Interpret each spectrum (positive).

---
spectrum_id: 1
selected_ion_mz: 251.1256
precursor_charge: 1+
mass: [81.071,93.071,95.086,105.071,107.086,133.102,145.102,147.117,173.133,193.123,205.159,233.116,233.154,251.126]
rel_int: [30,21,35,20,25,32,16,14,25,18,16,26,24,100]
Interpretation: Losses from the precursor: H2O to 233.116. By mass alone: 107.086 C8H11+, 95.086 C7H11+, 93.071 C7H9+, 81.071 C6H9+. No confident formula. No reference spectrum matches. Retention 10.3 min.

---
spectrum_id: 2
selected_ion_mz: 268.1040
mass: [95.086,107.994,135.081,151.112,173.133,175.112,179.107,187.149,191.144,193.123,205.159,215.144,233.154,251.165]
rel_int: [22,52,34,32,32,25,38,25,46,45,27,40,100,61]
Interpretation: No confident formula. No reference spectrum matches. Retention 10.3 min.

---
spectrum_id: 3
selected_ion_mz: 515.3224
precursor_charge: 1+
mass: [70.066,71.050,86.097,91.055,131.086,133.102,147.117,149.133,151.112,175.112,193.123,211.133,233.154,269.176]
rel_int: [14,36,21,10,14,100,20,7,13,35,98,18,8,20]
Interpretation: By mass alone: 149.133 C11H17+, 147.117 C11H15+, 133.102 C10H13+, 131.086 C10H11+, 91.055 C7H7+, 86.097 C5H12N+, 71.050 C4H7O+, 70.066 C4H8N+. No confident formula. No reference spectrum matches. Retention 10.3 min.

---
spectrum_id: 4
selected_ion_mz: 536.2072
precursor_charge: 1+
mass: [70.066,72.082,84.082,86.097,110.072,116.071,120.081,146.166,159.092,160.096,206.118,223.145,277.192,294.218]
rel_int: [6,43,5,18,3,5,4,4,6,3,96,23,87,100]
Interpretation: Likely formula C25H33N3O8S ([M+H]+, ion C25H34N3O8S+). Retention 10.3 min.
Fragment ions: m/z 294.218 C16H28N3O2+ | m/z 277.192 C16H25N2O2+ | m/z 223.145 C12H19N2O2+ | m/z 206.118 C12H16NO2+ | m/z 159.092 C10H11N2+ | m/z 116.071 C5H10NO2+ | m/z 86.097 C5H12N+ | m/z 84.082 C5H10N+ | m/z 72.082 C4H10N+ | m/z 70.066 C4H8N+

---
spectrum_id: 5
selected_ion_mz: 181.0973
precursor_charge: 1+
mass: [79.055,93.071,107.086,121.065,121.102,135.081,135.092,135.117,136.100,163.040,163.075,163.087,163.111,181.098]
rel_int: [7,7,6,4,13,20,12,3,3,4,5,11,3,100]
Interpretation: Ion formula C9H13N2O2+; adduct and structure open. Retention 10.3 min.
Fragment ions: m/z 181.098 C9H13N2O2+ (precursor) | m/z 163.087 C9H11N2O+ (H2O lost) | m/z 136.100 C8H12N2+• | m/z 135.092 C8H11N2+ (CH2O2 lost) | m/z 121.065 C8H9O+ (CH4N2O lost) | m/z 107.086 C8H11+ (CH2N2O2 lost) | m/z 93.071 C7H9+ (C2H4N2O2 lost) | m/z 79.055 C6H7+ (C3H6N2O2 lost)

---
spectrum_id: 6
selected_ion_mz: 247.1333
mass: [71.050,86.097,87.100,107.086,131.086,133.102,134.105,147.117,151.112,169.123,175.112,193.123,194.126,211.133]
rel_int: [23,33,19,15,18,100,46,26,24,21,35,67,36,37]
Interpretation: By mass alone: 147.117 C11H15+, 133.102 C10H13+, 131.086 C10H11+, 107.086 C8H11+, 86.097 C5H12N+, 71.050 C4H7O+. No confident formula. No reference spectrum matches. Retention 10.3 min.

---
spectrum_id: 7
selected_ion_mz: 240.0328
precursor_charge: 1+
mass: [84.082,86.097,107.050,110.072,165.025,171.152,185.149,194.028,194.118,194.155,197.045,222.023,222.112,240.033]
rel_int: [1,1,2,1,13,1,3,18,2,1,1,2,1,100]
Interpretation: Tentative composition C10H10NO4S+. This scan alone may not settle the call. Retention 10.3 min.
Fragment ions: m/z 240.033 C10H10NO4S+ (precursor) | m/z 222.023 C10H8NO3S+ (H2O lost) | m/z 194.028 C9H8NO2S+ (CH2O2 lost) | m/z 165.025 C8H7NOS+• | m/z 107.050 C7H7O+ (C3H3NO3S lost)

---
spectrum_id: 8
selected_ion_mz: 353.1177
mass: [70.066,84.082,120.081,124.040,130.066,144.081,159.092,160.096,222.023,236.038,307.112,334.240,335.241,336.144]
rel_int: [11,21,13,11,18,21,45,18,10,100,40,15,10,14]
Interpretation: Tentative composition C16H21N2O5S+. Retention 10.2 min.
Fragment ions: m/z 307.112 C15H19N2O3S+ (CH2O2 lost) | m/z 236.038 C11H10NO3S+ (C5H11NO2 lost) | m/z 222.023 C10H8NO3S+ (C6H13NO2 lost) | m/z 159.092 C10H11N2+ (C6H10O5S lost) | m/z 144.081 C10H10N+ | m/z 130.066 C9H8N+ | m/z 124.040 C6H6NO2+ | m/z 120.081 C8H10N+ | m/z 84.082 C5H10N+ | m/z 70.066 C4H8N+
Ranked candidates for C16H20N2O5S [M+H]+: Benzylpenicilloic acid, CC1(C)SC(C(NC(=O)Cc2ccccc2)C(=O)O)NC1C(=O)O, p=22% | not listed, p=78%

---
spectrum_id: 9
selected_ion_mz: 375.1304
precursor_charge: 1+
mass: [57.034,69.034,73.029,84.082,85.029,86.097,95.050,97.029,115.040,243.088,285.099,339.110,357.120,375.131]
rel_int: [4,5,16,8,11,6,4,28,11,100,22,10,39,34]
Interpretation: Likely formula C17H18N4O6 ([M+H]+, ion C17H19N4O6+). Retention 10.3 min.
Fragment ions: m/z 375.131 C17H19N4O6+ (precursor) | m/z 357.120 C17H17N4O5+ (H2O lost) | m/z 339.110 C17H15N4O4+ (2 H2O lost) | m/z 285.099 C14H13N4O3+ (C3H6O3 lost) | m/z 115.040 C5H7O3+ | m/z 97.029 C5H5O2+ | m/z 95.050 C6H7O+ | m/z 86.097 C5H12N+ | m/z 85.029 C4H5O2+ | m/z 84.082 C5H10N+ | m/z 73.029 C3H5O2+ | m/z 69.034 C4H5O+ | m/z 57.034 C3H5O+
Ranked candidates for C17H18N4O6 [M+H]+: Vitamin B2 aldehyde, Cc1cc2nc3c(=O)[nH]c(=O)nc-3n(CC(O)C(O)C(O)C=O)c2cc1C, p=30% | Cc1cc2nc3c(=O)[nH]c(=O)nc-3n(CC3OC(O)C(O)C3O)c2cc1C, p=14% | not listed, p=56%

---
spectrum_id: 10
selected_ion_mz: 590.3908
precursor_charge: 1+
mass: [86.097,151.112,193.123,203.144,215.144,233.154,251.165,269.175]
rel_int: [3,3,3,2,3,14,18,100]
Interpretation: Tentative composition C30H56NO10+. Another ion of the same compound would help confirm this. Retention 10.2 min.
Fragment ions: m/z 269.175 C15H25O4+ | m/z 251.165 C15H23O3+ | m/z 233.154 C15H21O2+

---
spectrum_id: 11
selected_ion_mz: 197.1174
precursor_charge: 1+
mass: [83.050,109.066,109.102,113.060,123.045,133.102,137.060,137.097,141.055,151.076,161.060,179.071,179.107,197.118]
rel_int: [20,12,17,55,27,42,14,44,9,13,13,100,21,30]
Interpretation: Ion formula C11H17O3+; adduct and structure open. Retention 10.3 min.
Fragment ions: m/z 197.118 C11H17O3+ (precursor) | m/z 179.107 C11H15O2+ (H2O lost) | m/z 151.076 C9H11O2+ (C2H6O lost) | m/z 141.055 C7H9O3+ (C4H8 lost) | m/z 137.097 C9H13O+ (C2H4O2 lost) | m/z 137.060 C8H9O2+ (C3H8O lost) | m/z 133.102 C10H13+ (CH2O2 + H2O lost) | m/z 123.045 C7H7O2+ (C4H10O lost) | m/z 113.060 C6H9O2+ (C5H8O lost) | m/z 109.102 C8H13+ (C3H4O3 lost) | m/z 109.066 C7H9O+ (C4H8O2 lost) | m/z 83.050 C5H7O+ (C6H10O2 lost)

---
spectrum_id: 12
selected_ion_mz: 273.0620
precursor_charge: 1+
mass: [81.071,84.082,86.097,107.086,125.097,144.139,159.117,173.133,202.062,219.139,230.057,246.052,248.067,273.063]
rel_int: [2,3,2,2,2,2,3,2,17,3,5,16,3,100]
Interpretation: Losses from the precursor: HCN to 246.052, HNCO to 230.057. By mass alone: 81.071 C6H9+. Tentative formulas, best first: C12H9N4O4+ (44% of fragment height). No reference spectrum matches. Retention 10.3 min.

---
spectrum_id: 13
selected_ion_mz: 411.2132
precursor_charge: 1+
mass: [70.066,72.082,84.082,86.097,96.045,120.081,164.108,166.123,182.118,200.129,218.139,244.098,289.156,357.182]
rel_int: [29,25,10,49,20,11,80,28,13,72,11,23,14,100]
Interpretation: Losses from the precursor: 3 H2O to 357.182. By mass alone: 120.081 C8H10N+, 96.045 C5H6NO+, 86.097 C5H12N+, 84.082 C5H10N+, 72.082 C4H10N+, 70.066 C4H8N+. Tentative formulas, best first: C20H31N2O7+ (89% of fragment height). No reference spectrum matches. Retention 10.3 min.

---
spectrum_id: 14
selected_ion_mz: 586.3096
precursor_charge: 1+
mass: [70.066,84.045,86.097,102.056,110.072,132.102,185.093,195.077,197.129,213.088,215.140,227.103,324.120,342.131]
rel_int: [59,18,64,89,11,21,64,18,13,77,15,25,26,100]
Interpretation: [M+H]+ of C26H43N5O10; a weak lead is CCC(C)C(NC(=O)C(CC(=O)O)NC(=O)C(NC(=O)C1CCCN1C(=O)C(N)CCC(=O)O)C(C)CC)C(=O)O or something close to it. Likely class: Polypeptides. Retention 10.2 min.
Fragment ions: m/z 342.131 C14H20N3O7+ | m/z 324.120 C14H18N3O6+ | m/z 227.103 C10H15N2O4+ | m/z 215.140 C10H19N2O3+ | m/z 213.088 C9H13N2O4+ | m/z 197.129 C10H17N2O2+ | m/z 195.077 C9H11N2O3+ | m/z 185.093 C8H13N2O3+ | m/z 132.102 C6H14NO2+ | m/z 110.072 C5H8N3+ | m/z 102.056 C4H8NO2+ | m/z 86.097 C5H12N+ | m/z 84.045 C4H6NO+ | m/z 70.066 C4H8N+

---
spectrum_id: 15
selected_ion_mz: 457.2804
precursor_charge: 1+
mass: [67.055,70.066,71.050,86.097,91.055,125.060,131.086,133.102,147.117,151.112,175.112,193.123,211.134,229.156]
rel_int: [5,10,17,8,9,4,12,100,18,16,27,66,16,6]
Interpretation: Tentative composition C24H41O8+. Retention 10.3 min.
Fragment ions: m/z 211.134 C12H19O3+ | m/z 193.123 C12H17O2+ | m/z 175.112 C12H15O+ | m/z 151.112 C10H15O+ | m/z 147.117 C11H15+ | m/z 133.102 C10H13+ | m/z 131.086 C10H11+ | m/z 125.060 C7H9O2+ | m/z 91.055 C7H7+ | m/z 71.050 C4H7O+ | m/z 67.055 C5H7+

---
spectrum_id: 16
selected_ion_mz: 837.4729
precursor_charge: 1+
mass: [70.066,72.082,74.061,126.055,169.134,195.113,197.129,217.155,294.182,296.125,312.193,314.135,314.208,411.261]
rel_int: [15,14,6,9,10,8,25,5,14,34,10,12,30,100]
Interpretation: Tentative composition C39H65N8O12+. Retention 10.3 min.
Fragment ions: m/z 314.135 C13H20N3O6+ | m/z 312.193 C15H26N3O4+ | m/z 296.125 C13H18N3O5+ | m/z 294.182 C15H24N3O3+ | m/z 217.155 C10H21N2O3+ | m/z 197.129 C10H17N2O2+ | m/z 195.113 C10H15N2O2+ | m/z 169.134 C9H17N2O+ | m/z 126.055 C6H8NO2+ | m/z 74.061 C3H8NO+ | m/z 72.082 C4H10N+ | m/z 70.066 C4H8N+

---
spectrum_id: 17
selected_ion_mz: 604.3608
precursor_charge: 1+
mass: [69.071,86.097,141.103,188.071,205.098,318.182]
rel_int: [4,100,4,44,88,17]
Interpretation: By mass alone: 86.097 C5H12N+. Tentative formulas, best first: C32H50N3O8+ (94% of fragment height). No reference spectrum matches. Retention 10.2 min.

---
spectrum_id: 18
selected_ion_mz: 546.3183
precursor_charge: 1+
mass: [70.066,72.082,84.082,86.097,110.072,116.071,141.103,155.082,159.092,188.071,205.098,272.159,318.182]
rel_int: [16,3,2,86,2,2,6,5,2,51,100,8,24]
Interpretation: By mass alone: 86.097 C5H12N+, 70.066 C4H8N+. Tentative formulas, best first: C29H44N3O7+ (98% of fragment height). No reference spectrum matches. Retention 10.3 min.

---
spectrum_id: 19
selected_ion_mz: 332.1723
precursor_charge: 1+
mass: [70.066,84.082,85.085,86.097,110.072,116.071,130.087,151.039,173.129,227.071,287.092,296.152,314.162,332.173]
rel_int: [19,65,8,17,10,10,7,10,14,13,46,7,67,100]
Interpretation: Losses from the precursor: H2O to 314.162, 2 H2O to 296.152. By mass alone: 116.071 C5H10NO2+, 86.097 C5H12N+, 84.082 C5H10N+, 70.066 C4H8N+. No confident formula. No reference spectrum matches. Retention 10.2 min.

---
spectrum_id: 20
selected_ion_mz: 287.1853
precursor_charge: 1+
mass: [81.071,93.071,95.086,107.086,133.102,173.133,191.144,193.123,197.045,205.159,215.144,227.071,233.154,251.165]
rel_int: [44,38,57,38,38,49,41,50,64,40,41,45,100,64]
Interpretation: Likely formula C15H26O5 ([M+H]+, ion C15H27O5+). Retention 10.2 min.
Fragment ions: m/z 251.165 C15H23O3+ (2 H2O lost) | m/z 233.154 C15H21O2+ (3 H2O lost) | m/z 215.144 C15H19O+ (H8O4 lost) | m/z 205.159 C14H21O+ (CH6O4 lost) | m/z 193.123 C12H17O2+ (C3H10O3 lost) | m/z 191.144 C13H19O+ (C2H8O4 lost) | m/z 173.133 C13H17+ (C2H10O5 lost) | m/z 133.102 C10H13+ (C5H14O5 lost) | m/z 107.086 C8H11+ (C7H16O5 lost) | m/z 95.086 C7H11+ (C8H16O5 lost) | m/z 93.071 C7H9+ (C8H18O5 lost) | m/z 81.071 C6H9+

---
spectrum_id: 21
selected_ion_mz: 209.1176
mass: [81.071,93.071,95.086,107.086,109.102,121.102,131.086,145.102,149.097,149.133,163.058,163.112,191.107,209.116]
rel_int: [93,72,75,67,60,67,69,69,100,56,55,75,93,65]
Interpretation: Losses from the precursor: H2O to 191.107, CH2O2 to 163.112, C2H4O2 to 149.097, CH2O2 + H2O to 145.102. By mass alone: 149.133 C11H17+, 145.102 C11H13+, 131.086 C10H11+, 121.102 C9H13+, 109.102 C8H13+, 107.086 C8H11+, 95.086 C7H11+, 93.071 C7H9+, 81.071 C6H9+. No confident formula. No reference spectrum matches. Retention 10.2 min.

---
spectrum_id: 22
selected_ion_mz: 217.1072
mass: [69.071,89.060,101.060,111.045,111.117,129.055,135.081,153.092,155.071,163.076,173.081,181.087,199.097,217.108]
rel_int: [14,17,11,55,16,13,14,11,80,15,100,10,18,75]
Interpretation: Tentative composition C10H17O5+. Retention 10.3 min.
Fragment ions: m/z 217.108 C10H17O5+ (precursor) | m/z 199.097 C10H15O4+ (H2O lost) | m/z 181.087 C10H13O3+ (2 H2O lost) | m/z 173.081 C8H13O4+ (C2H4O lost) | m/z 163.076 C10H11O2+ (3 H2O lost) | m/z 155.071 C8H11O3+ (C2H6O2 lost) | m/z 153.092 C9H13O2+ (CH2O2 + H2O lost) | m/z 135.081 C9H11O+ (CH6O4 lost) | m/z 129.055 C6H9O3+ (C4H8O2 lost) | m/z 111.117 C8H15+ (C2H2O5 lost) | m/z 111.045 C6H7O2+ (C4H10O3 lost) | m/z 101.060 C5H9O2+ (C5H8O3 lost) | m/z 89.060 C4H9O2+ (C6H8O3 lost) | m/z 69.071 C5H9+ (C5H8O5 lost)

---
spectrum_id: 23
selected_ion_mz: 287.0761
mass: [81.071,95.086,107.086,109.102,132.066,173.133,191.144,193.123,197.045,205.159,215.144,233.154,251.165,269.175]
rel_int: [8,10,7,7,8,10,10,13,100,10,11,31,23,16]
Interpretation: Tentative composition C12H15O8+. This scan alone may not settle the call. Some main peaks are unassigned, so the spectrum may be mixed. Retention 10.3 min.

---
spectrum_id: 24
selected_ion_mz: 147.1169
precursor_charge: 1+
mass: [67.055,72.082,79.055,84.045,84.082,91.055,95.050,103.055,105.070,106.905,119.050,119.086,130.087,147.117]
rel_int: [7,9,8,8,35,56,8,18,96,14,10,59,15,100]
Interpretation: Losses from the precursor: C2H4 to 119.086, C3H6 to 105.070, C4H8 to 91.055. By mass alone: 119.086 C9H11+, 105.070 C8H9+, 103.055 C8H7+, 91.055 C7H7+, 79.055 C6H7+, 67.055 C5H7+. No confident formula. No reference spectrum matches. Retention 10.3 min.

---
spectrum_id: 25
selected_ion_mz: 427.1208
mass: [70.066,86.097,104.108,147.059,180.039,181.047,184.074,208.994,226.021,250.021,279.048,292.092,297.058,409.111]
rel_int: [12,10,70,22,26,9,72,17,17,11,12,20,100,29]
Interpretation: Losses from the precursor: H2O to 409.111. Tentative formulas, best first: C14H23N2O13+ (88% of fragment height). Under C14H23N2O13+: peaks explained: 409.111 C14H21N2O12+, 297.058 C8H13N2O10+, 279.048 C8H11N2O9+, 250.021 C7H8NO9+, 226.021 C5H8NO9+, 208.994 C5H5O9+, 181.047 C4H9N2O6+, 104.108 C5H14NO+, 86.097 C5H12N+, 70.066 C4H8N+. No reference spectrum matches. Retention 10.2 min.

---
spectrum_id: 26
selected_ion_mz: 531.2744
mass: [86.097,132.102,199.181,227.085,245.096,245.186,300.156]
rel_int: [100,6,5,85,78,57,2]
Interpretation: By mass alone: 86.097 C5H12N+. Tentative formulas, best first: C25H43N2O8S+ (91% of fragment height). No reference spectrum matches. Retention 10.2 min.

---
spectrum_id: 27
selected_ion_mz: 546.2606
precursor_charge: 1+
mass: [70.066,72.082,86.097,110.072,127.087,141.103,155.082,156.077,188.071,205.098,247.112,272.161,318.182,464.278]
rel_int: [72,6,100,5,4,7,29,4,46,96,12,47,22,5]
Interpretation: By mass alone: 110.072 C5H8N3+, 86.097 C5H12N+, 72.082 C4H10N+, 70.066 C4H8N+. No confident formula. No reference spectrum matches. Retention 10.3 min.

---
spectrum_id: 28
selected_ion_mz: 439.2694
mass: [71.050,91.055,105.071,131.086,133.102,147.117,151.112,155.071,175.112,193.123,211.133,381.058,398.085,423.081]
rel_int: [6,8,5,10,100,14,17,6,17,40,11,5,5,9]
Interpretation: Tentative composition C24H39O7+. Another ion of the same compound would help confirm this. Retention 10.3 min.
Fragment ions: m/z 211.133 C12H19O3+ | m/z 193.123 C12H17O2+ | m/z 175.112 C12H15O+ | m/z 155.071 C8H11O3+ | m/z 151.112 C10H15O+ | m/z 147.117 C11H15+ | m/z 133.102 C10H13+ | m/z 131.086 C10H11+ | m/z 105.071 C8H9+ | m/z 91.055 C7H7+ | m/z 71.050 C4H7O+

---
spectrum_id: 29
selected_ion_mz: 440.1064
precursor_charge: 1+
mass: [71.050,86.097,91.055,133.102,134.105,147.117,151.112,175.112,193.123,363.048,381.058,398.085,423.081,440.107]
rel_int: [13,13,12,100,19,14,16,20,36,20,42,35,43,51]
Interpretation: Losses from the precursor: NH3 to 423.081. By mass alone: 147.117 C11H15+, 133.102 C10H13+, 91.055 C7H7+, 86.097 C5H12N+, 71.050 C4H7O+. Tentative formulas, best first: C19H19N3NaO8+ (100% of fragment height). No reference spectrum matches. Retention 10.3 min.

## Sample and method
Source: Mus musculus
MS platform: Q-Exactive
Study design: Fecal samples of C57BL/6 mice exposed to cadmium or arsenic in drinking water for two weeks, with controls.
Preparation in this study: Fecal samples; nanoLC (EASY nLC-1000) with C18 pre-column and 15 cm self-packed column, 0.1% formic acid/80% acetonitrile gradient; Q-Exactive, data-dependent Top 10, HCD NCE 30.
Run details: strain: C57BL/6; time: 2 weeks exposure; medium: drinking water; material: feces; method: nanoLC Q-Exactive positive DDA
Project: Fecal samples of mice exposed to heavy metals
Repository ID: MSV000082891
